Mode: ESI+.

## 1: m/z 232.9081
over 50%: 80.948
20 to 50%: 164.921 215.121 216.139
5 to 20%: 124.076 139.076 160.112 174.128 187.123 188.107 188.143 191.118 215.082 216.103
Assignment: Unknown. RT 0.7 min.

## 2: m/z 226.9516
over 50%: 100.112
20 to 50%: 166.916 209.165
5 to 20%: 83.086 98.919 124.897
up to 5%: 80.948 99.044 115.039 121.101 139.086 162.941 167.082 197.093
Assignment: Reads as inorganic or metal-containing ion. This scan alone may not settle the call. RT 0.6 min.

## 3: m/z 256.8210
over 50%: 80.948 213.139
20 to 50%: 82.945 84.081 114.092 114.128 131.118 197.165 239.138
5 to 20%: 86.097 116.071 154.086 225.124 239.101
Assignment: Reads as inorganic or metal-containing ion. This scan alone may not settle the call. RT 0.7 min.

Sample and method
Source given for the study: Ocean Environmental Samples
Mass spectrometer: Q Exactive
Method: Q Exactive
Data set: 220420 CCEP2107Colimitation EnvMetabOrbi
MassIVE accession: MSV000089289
